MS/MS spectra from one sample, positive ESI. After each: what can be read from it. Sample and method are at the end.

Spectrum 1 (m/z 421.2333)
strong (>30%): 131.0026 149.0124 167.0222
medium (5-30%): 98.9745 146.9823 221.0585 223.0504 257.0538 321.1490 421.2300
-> [M+Na]+ of C18H39O7P, probably Tri(butoxyethyl)phosphate, CCCCOCCOP(=O)(OCCOCCCC)OCCOCCCC. Retention 411 s.
Chance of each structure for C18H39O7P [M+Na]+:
- Tri(butoxyethyl)phosphate, CCCCOCCOP(=O)(OCCOCCCC)OCCOCCCC (83%)
- other (17%)
Annotated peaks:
- 421.2300 = precursor
- 146.9823 = C2H5NaO4P+

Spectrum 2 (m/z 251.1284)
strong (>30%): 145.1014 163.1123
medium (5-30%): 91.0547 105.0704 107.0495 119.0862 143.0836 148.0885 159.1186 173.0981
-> Likely formula C14H18O4 ([M+H]+, ion C14H19O4+). Retention 216 s.
Annotated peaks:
- 163.1123 = C11H15O+ (C3H4O3 lost)
- 148.0885 = C10H12O+•
- 145.1014 = C11H13+
- 119.0862 = C9H11+
- 107.0495 = C7H7O+
- 105.0704 = C8H9+
- 91.0547 = C7H7+

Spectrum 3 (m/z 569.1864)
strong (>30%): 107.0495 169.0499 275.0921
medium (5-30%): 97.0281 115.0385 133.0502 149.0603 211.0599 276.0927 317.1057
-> Likely formula C26H32O14 ([M+H]+, ion C26H33O14+). Class: Flavonoids. Retention 210 s.
Chance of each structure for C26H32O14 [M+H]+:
- O=C(CCc1ccc(O)cc1)c1c(O)cc(O)cc1OC1OC(COC2OCC(O)C(O)C2O)C(O)C(O)C1O (30%)
- Phloretin xylosyl-galactoside, O=C(CCc1ccc(O)cc1)c1c(O)cc(O)cc1OC1OC(CO)C(O)C(O)C1OC1OC(CO)C(O)C1O (4%)
- other (66%)
Annotated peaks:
- 275.0921 = C15H15O5+
- 211.0599 = C10H11O5+
- 169.0499 = C8H9O4+
- 149.0603 = C9H9O2+
- 133.0502 = C5H9O4+
- 115.0385 = C5H7O3+
- 107.0495 = C7H7O+
- 97.0281 = C5H5O2+

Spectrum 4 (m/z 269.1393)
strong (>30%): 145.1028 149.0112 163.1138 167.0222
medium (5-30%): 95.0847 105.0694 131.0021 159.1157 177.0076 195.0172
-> Composition C14H21O5+; not identified further. A better scan would help confirm this. Much of the strong signal is not assigned to this ion. Retention 217 s.

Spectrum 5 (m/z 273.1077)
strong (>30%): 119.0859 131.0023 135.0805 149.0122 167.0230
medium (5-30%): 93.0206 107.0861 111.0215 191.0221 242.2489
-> Fragments with one fitting formula: 119.0859 C9H11+, 107.0861 C8H11+. Formula: undetermined. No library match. Retention 350 s.

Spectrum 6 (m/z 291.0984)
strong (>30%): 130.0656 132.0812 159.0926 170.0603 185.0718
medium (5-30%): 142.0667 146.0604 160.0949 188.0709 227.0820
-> [M+H]+ of C14H14N2O5; best candidate, uncertain: Malonyltryptophan, O=C(O)CC(=O)NC(Cc1c[nH]c2ccccc12)C(=O)O. Class: Carboxylic acids and derivatives. Retention 188 s.
Chance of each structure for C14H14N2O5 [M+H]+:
- Malonyltryptophan, O=C(O)CC(=O)NC(Cc1c[nH]c2ccccc12)C(=O)O (66%)
- other (34%)
Annotated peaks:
- 227.0820 = C13H11N2O2+ (CH2O2 + H2O lost)
- 188.0709 = C11H10NO2+
- 185.0718 = C11H9N2O+
- 170.0603 = C11H8NO+
- 159.0926 = C10H11N2+
- 146.0604 = C9H8NO+
- 132.0812 = C9H10N+
- 130.0656 = C9H8N+

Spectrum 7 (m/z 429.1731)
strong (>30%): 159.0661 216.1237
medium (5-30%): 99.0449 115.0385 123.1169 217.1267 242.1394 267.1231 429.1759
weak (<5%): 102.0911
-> Composition C18H30NaO10+; not identified further. A better scan would help confirm this. Much of the strong signal is not assigned to this ion. Retention 204 s.

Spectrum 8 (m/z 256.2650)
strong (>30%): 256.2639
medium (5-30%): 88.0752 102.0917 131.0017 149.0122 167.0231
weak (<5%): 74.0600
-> Ion formula probably C16H34NO+. Retention 468 s.
Chance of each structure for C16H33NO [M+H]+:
- Palmitamide, CCCCCCCCCCCCCCCC(N)=O (30%)
- other (70%)
Annotated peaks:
- 256.2639 = precursor
- 102.0917 = C5H12NO+
- 88.0752 = C4H10NO+
- 74.0600 = C3H8NO+

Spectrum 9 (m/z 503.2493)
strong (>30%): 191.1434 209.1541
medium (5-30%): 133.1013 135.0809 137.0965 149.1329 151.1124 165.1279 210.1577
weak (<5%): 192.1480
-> Tentatively CC1=C(C=CC(C)OC2OC(COC3OCC(O)C(O)C3O)C(O)C(O)C2O)C(C)(C)CC(=O)C1 or a related isomer (C24H38O11, [M+H]+). Class: Fatty Acyls. Retention 205 s.
Chance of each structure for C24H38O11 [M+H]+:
- CC1=C(C=CC(C)OC2OC(COC3OCC(O)C(O)C3O)C(O)C(O)C2O)C(C)(C)CC(=O)C1 (25%)
- CC1=CC(=O)CC(C)(C)C1C=CC(C)OC1OC(COC2OC(CO)C(O)C2O)C(O)C(O)C1O (7%)
- CC1=C(C=CC(C)OC2OC(CO)C(O)C(O)C2OC2OCC(O)(CO)C2O)C(C)(C)CC(=O)C1 (5%)
- 3-Oxo-alpha-ionol 9-[apiosyl-(1->6)-glucoside], CC1=CC(=O)CC(C)(C)C1C=CC(C)OC1OC(COC2OCC(O)(CO)C2O)C(O)C(O)C1O (3%)
- other (60%)
Annotated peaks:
- 209.1541 = C13H21O2+
- 191.1434 = C13H19O+
- 165.1279 = C11H17O+
- 151.1124 = C10H15O+
- 149.1329 = C11H17+
- 137.0965 = C9H13O+
- 135.0809 = C9H11O+
- 133.1013 = C10H13+

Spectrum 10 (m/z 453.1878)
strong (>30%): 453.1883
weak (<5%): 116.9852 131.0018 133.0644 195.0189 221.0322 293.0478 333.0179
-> Ion formula probably C24H30NaO7+. A better scan would help confirm this. Retention 332 s.

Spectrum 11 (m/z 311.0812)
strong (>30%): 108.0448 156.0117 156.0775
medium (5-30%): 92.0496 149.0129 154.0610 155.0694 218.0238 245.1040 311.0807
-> [M+H]+ of C12H14N4O4S, probably Sulfadimethoxine, COc1cc(NS(=O)(=O)c2ccc(N)cc2)nc(OC)n1. Class: Benzene and substituted derivatives. Retention 230 s.
Chance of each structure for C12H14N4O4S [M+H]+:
- Sulfadimethoxine, COc1cc(NS(=O)(=O)c2ccc(N)cc2)nc(OC)n1 (78%)
- sulphamoprine, COc1cc(OC)nc(NS(=O)(=O)c2ccc(N)cc2)n1 (9%)
- Sulfadoxine, COc1ncnc(NS(=O)(=O)c2ccc(N)cc2)c1OC (5%)
- other (8%)
Annotated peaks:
- 311.0807 = precursor
- 245.1040 = C12H13N4O2+ (H2O2S lost)
- 218.0238 = C6H8N3O4S+ from *S(=O)(=O)Nc1cc(OC)nc(OC)n1
- 156.0775 = C6H10N3O2+ from *Nc1cc(OC)nc(OC)n1
- 156.0117 = C6H6NO2S+ from *S(=O)(=O)c1ccc(N)cc1
- 154.0610 = C6H8N3O2+ from *Nc1cc(OC)nc(OC)n1
- 108.0448 = C6H6NO+
- 92.0496 = C6H6N+ from *c1ccc(N)cc1

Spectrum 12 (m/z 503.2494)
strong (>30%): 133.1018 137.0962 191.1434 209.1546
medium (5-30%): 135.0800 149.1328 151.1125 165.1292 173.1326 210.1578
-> Tentatively CC1=C(C=CC(C)OC2OC(COC3OCC(O)C(O)C3O)C(O)C(O)C2O)C(C)(C)CC(=O)C1 or a related isomer (C24H38O11, [M+H]+). Class: Fatty Acyls. Retention 202 s.
Chance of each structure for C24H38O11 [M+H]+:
- CC1=C(C=CC(C)OC2OC(COC3OCC(O)C(O)C3O)C(O)C(O)C2O)C(C)(C)CC(=O)C1 (25%)
- CC1=CC(=O)CC(C)(C)C1C=CC(C)OC1OC(COC2OC(CO)C(O)C2O)C(O)C(O)C1O (7%)
- CC1=C(C=CC(C)OC2OC(CO)C(O)C(O)C2OC2OCC(O)(CO)C2O)C(C)(C)CC(=O)C1 (5%)
- 3-Oxo-alpha-ionol 9-[apiosyl-(1->6)-glucoside], CC1=CC(=O)CC(C)(C)C1C=CC(C)OC1OC(COC2OCC(O)(CO)C2O)C(O)C(O)C1O (3%)
- other (60%)
Annotated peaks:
- 209.1546 = C13H21O2+
- 191.1434 = C13H19O+
- 173.1326 = C13H17+
- 151.1125 = C10H15O+
- 149.1328 = C11H17+
- 137.0962 = C9H13O+
- 135.0800 = C9H11O+
- 133.1018 = C10H13+

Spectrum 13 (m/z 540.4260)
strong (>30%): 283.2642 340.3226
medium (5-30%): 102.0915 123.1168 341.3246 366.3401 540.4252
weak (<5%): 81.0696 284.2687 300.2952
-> Likely formula C31H57NO6 ([M+H]+, ion C31H58NO6+). Class: Fatty Acyls. Retention 444 s.
Chance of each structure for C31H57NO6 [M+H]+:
- CCCCCCCCCCCCCCCC(=O)OCCN1C(C)(C)CC(OC(=O)CCC(=O)O)CC1(C)C (in silico) (23%)
- other (77%)
Annotated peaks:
- 540.4252 = precursor
- 340.3226 = C21H42NO2+
- 283.2642 = C18H35O2+
- 123.1168 = C9H15+
- 102.0915 = C5H12NO+

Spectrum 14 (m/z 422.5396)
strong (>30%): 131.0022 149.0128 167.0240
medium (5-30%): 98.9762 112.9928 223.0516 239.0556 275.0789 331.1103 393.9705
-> Formula: undetermined. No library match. Retention 223 s.

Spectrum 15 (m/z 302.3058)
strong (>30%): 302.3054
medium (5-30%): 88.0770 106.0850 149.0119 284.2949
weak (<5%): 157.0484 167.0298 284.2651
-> Likely formula C18H39NO2 ([M+H]+, ion C18H40NO2+). Retention 356 s.

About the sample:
Source given for the study: food metagenome
Instrument: maXis
Time: day 18 of fermentation
Latitude and longitude as deposited: 33.07 N, 116.59 W
Material: supernatant from fermenting juice
Method: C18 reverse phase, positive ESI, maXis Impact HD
Strain: apple variety Fuji
Extract: methanol
Data set: GFOP - Food - Plate1-26;28
